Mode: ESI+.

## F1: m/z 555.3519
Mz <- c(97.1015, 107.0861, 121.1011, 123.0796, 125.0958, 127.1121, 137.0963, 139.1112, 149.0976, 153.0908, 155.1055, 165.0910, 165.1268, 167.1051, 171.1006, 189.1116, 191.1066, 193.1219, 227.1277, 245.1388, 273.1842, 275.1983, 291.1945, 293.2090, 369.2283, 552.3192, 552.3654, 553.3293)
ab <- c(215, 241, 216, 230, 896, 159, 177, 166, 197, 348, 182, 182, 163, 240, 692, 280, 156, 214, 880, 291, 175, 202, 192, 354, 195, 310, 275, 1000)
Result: Fragments with one fitting formula: 121.1011 C9H13+, 107.0861 C8H11+, 97.1015 C7H13+. Retention time: 6.3 min.

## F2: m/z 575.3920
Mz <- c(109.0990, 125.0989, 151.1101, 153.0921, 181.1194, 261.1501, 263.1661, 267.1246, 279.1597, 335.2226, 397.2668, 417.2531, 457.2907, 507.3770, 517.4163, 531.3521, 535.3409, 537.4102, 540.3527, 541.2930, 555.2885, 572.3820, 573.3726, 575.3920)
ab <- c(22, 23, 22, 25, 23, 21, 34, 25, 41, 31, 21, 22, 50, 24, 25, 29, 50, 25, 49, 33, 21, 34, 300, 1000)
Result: Precursor loses H2O + NH3 to 540.3527. Fragments with one fitting formula: 153.0921 C9H13O2+. Retention time: 9.0 min.

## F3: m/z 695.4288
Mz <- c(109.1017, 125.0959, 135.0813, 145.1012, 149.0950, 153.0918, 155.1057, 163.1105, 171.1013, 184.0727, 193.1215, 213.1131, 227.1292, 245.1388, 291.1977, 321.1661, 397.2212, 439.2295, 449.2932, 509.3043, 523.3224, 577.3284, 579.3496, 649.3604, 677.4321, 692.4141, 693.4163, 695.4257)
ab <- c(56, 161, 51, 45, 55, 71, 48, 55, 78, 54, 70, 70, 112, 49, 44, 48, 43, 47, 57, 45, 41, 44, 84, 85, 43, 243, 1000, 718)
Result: Fragments with one fitting formula: 135.0813 C9H11O+, 109.1017 C8H13+. Retention time: 7.7 min.

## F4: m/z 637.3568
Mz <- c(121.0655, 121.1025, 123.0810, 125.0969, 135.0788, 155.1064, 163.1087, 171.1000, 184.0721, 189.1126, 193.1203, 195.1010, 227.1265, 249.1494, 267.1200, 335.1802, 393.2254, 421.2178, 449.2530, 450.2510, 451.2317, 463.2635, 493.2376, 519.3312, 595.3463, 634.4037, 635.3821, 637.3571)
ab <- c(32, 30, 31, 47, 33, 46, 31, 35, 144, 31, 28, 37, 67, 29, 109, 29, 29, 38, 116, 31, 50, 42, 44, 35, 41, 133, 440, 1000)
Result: Fragments with one fitting formula: 123.0810 C8H11O+, 121.0655 C8H9O+. Retention time: 7.6 min.

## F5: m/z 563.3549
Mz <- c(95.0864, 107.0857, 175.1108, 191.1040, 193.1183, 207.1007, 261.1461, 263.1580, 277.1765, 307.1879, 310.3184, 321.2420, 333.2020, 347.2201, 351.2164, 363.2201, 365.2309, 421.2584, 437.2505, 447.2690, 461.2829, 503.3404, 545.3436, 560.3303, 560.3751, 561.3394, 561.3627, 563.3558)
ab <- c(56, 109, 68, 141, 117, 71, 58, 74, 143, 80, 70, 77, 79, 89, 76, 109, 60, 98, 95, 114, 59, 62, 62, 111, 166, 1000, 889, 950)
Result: Fragments with one fitting formula: 107.0857 C8H11+, 95.0864 C7H11+. Retention time: 8.3 min.

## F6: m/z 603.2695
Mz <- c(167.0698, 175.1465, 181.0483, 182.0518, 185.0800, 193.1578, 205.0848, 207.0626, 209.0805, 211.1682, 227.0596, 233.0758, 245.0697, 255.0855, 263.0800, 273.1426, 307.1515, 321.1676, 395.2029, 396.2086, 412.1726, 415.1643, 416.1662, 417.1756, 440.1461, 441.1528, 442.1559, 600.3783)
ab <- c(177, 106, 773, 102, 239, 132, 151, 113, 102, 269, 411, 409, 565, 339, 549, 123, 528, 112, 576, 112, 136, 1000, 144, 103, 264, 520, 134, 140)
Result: No confident match or formula. Retention time: 4.2 min.

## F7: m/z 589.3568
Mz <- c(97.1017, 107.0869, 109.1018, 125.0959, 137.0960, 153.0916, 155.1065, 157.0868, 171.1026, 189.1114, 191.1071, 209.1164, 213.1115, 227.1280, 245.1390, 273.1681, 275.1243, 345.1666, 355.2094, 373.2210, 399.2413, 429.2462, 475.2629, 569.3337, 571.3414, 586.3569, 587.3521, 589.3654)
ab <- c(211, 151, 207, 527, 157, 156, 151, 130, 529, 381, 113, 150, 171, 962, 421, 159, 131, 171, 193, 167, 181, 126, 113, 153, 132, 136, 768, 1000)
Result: Fragments with one fitting formula: 109.1018 C8H13+, 97.1017 C7H13+. Retention time: 7.0 min.

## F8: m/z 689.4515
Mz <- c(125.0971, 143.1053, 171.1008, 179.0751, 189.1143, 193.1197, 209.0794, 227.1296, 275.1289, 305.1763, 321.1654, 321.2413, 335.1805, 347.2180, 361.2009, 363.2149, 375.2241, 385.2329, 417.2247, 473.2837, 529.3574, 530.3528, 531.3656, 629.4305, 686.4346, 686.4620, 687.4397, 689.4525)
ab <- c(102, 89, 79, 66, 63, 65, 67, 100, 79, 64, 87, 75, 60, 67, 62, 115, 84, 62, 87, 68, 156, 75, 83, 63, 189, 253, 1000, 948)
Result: No confident match or formula. Retention time: 8.8 min.

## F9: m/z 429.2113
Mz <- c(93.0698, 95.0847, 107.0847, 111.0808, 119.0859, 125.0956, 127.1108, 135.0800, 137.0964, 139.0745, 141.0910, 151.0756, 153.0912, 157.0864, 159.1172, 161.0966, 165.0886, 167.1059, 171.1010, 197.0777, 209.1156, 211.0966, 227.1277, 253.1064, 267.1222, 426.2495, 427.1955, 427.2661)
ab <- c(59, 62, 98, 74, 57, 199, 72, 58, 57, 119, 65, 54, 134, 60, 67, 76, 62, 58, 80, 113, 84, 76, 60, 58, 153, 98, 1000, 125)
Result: Fragments with one fitting formula: 159.1172 C12H15+, 157.0864 C8H13O3+, 119.0859 C9H11+, 93.0698 C7H9+. Retention time: 4.9 min.

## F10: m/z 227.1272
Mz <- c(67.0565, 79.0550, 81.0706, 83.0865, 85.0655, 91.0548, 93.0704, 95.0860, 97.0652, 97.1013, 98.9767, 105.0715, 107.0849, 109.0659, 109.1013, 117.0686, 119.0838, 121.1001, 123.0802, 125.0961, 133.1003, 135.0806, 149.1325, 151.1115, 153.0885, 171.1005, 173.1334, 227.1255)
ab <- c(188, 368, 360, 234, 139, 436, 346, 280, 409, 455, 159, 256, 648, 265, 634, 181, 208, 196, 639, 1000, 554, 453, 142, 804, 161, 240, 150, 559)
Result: Ion C12H19O4+, likely [M+H]+ of C12H18O4; structure open. Retention time: 4.0 min.
Fragment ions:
- 79.0550 C6H7+
- 81.0706 C6H9+
- 83.0865 C6H11+
- 85.0655 C5H9O+
- 91.0548 C7H7+
- 93.0704 C7H9+
- 95.0860 C7H11+
- 97.0652 C6H9O+
- 97.1013 C7H13+
- 107.0849 C8H11+
- 109.0659 C7H9O+
- 109.1013 C8H13+
- 117.0686 C9H9+
- 121.1001 C9H13+
- 123.0802 C8H11O+
- 133.1003 C10H13+ (loss of C2H6O4)
- 135.0806 C9H11O+ (loss of C3H8O3)
- 149.1325 C11H17+ (loss of CH2O4)
- 151.1115 C10H15O+ (loss of C2H4O3)
- 171.1005 C9H15O3+ (loss of C3H4O)
- 227.1255 C12H19O4+ (precursor)

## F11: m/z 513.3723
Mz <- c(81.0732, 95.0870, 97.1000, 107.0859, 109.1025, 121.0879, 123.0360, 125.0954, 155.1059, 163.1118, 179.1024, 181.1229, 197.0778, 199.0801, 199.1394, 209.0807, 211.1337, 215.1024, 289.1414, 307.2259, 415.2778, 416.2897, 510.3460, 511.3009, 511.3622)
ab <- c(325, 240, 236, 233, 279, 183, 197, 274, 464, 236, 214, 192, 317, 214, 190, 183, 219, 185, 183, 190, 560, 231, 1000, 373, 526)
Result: Fragments with one fitting formula: 107.0859 C8H11+, 97.1000 C7H13+. Retention time: 8.9 min.

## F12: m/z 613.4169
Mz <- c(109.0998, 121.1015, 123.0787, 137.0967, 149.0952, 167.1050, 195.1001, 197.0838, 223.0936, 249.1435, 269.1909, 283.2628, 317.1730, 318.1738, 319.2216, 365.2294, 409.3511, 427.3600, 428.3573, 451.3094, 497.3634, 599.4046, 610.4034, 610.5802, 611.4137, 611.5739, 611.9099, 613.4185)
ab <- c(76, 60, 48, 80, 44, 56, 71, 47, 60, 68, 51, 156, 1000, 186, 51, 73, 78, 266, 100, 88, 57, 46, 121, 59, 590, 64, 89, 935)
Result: Fragments with one fitting formula: 137.0967 C9H13O+, 121.1015 C9H13+. Retention time: 9.1 min.

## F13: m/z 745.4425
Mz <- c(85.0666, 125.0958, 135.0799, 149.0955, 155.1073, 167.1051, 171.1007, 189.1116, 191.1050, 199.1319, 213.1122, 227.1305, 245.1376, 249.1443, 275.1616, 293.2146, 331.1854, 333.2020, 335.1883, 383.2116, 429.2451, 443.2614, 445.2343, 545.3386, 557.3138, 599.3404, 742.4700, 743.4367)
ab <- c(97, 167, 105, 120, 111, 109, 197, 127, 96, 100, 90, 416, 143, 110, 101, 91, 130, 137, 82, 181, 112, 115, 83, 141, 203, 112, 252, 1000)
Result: Fragments with one fitting formula: 155.1073 C9H15O2+. Retention time: 8.1 min.

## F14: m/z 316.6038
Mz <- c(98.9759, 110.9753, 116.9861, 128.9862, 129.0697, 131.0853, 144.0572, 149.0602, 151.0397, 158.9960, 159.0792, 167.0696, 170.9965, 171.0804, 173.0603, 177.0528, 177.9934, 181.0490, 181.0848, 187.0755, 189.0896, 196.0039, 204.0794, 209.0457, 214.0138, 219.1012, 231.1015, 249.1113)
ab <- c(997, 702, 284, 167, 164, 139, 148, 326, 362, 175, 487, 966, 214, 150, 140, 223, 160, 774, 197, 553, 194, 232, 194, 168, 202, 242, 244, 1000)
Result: Not annotated. Retention time: 3.9 min.

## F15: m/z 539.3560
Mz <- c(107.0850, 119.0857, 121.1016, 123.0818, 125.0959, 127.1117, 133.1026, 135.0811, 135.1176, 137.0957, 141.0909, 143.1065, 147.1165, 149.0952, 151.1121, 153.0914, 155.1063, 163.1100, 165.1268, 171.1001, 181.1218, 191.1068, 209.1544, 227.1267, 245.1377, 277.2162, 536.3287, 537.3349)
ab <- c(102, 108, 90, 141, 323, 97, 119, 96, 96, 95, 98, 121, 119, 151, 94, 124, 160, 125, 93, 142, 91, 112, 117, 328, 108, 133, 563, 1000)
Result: Fragments with one fitting formula: 147.1165 C11H15+, 135.1176 C10H15+, 135.0811 C9H11O+, 121.1016 C9H13+, 119.0857 C9H11+, 107.0850 C8H11+. Retention time: 6.0 min.

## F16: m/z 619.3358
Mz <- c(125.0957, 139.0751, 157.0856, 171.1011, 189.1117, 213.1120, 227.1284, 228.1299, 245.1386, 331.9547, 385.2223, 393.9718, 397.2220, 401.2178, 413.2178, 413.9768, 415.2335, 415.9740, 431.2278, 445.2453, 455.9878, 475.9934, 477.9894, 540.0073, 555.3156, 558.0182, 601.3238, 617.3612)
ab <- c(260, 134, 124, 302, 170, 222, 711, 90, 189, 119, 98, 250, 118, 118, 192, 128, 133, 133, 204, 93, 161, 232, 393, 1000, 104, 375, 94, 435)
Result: Precursor loses CH2O2 + H2O to 555.3156. Retention time: 6.0 min.

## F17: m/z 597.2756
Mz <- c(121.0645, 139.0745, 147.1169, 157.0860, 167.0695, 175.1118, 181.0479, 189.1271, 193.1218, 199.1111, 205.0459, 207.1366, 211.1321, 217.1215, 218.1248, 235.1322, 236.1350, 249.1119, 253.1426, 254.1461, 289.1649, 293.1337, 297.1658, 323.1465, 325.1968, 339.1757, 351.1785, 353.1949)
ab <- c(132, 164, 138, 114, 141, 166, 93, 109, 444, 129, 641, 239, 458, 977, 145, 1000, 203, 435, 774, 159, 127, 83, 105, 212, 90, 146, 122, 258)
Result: Ion C26H45O15+, likely [M+H]+ of C26H44O15; structure open. A better scan would help confirm this. Retention time: 3.8 min.
Fragment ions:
- 121.0645 C8H9O+
- 139.0745 C8H11O2+
- 147.1169 C11H15+
- 157.0860 C8H13O3+
- 167.0695 C9H11O3+
- 175.1118 C12H15O+
- 181.0479 C9H9O4+
- 189.1271 C13H17O+
- 193.1218 C12H17O2+
- 199.1111 C14H15O+
- 207.1366 C13H19O2+
- 211.1321 C12H19O3+
- 217.1215 C14H17O2+
- 235.1322 C14H19O3+
- 249.1119 C14H17O4+
- 253.1426 C14H21O4+
- 289.1649 C14H25O6+
- 293.1337 C23H17+
- 297.1658 C23H21+
- 323.1465 C17H23O6+
- 325.1968 C25H25+
- 353.1949 C19H29O6+

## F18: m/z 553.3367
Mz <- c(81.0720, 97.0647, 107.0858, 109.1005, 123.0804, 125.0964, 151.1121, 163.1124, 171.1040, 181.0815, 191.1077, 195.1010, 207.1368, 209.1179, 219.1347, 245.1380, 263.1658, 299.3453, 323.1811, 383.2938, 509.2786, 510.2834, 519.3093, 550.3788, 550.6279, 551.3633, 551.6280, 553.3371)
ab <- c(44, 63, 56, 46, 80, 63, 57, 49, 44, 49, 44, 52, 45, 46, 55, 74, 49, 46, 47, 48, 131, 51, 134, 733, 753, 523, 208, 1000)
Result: Fragments with one fitting formula: 163.1124 C11H15O+, 107.0858 C8H11+. Retention time: 8.3 min.

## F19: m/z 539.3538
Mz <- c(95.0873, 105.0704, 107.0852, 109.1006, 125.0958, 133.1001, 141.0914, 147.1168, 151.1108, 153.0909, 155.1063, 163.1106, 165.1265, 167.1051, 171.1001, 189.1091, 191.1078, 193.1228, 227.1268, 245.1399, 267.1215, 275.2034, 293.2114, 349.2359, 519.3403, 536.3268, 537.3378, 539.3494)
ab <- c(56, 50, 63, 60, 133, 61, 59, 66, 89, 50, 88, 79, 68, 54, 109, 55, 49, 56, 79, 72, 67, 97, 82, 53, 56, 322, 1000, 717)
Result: Formula candidates: C25H51N2O10+, score 0.17. Fragments with one fitting formula: 147.1168 C11H15+, 109.1006 C8H13+, 107.0852 C8H11+. Retention time: 7.5 min.

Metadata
Organism: Homo sapiens
MS platform: maXis
Study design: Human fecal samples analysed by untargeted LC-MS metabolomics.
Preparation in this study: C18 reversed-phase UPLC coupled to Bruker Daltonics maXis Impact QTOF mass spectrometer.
Method: C18 reversed-phase UPLC, Bruker maXis Impact QTOF
Material: feces
Project: ONR - Human- QTOF
